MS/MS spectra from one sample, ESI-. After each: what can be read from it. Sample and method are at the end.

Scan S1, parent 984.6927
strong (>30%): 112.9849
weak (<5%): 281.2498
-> The ion is C52H100NNaO12P-. This ion alone may not settle the call. RT 888 s. CE 25.

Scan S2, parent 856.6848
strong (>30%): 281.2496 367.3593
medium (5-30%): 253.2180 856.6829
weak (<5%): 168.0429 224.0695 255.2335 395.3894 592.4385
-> C49H95NO8P-; most likely C49H96NO8P as [M-H]-. No structure assigned. Class: Glycerophospholipids. RT 891 s. CE 25.
Chance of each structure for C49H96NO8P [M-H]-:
  CCCCCCCCC=CCCCCCCCC(=O)OC(COC(=O)CCCCCCCCCCCCCCCCCCCCCCC)COP(=O)(O)OCCN(C)C (7%)
  CCCCCCCCC=CCCCCCCCC(=O)OCC(COP(=O)(O)OCCN(C)C)OC(=O)CCCCCCCCCCCCCCCCCCCCCCC (7%)
  none of these (86%)

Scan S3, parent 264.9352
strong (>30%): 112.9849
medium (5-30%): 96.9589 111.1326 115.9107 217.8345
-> Likely inorganic or metal-containing ion. The spectrum may be mixed. RT 892 s. CE 25.

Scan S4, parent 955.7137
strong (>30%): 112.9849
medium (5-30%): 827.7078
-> Tentative composition C51H101N2NaO10P-. This ion alone may not settle the call. RT 893 s. CE 25.

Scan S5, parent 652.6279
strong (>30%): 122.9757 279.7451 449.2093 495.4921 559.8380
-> Likely inorganic or metal-containing ion. RT 898 s. CE 25.

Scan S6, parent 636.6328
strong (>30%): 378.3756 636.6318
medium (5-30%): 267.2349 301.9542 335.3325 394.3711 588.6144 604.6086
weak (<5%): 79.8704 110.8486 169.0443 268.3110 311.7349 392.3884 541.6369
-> A weak lead: Cer 41:0;O2, C41H83NO3, [M-H]-. RT 901 s. CE 25.

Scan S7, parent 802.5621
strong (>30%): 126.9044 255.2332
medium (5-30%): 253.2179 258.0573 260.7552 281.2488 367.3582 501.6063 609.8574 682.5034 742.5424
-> Tentative composition C43H81NO10P-. Some main peaks are unassigned, so the spectrum may be mixed. RT 902 s. CE 25.

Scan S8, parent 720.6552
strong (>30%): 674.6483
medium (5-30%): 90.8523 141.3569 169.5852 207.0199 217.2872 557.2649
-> Tentative composition C45H86NO5-. A better scan would help confirm this. RT 912 s. CE 25.

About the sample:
Source: Homo sapiens
Acquired on: ABI Sciex 6600 TripleTOF
Strain: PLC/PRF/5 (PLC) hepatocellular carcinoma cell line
Genotype: circLARP2 knockout
Material: Cultured cells
Sample: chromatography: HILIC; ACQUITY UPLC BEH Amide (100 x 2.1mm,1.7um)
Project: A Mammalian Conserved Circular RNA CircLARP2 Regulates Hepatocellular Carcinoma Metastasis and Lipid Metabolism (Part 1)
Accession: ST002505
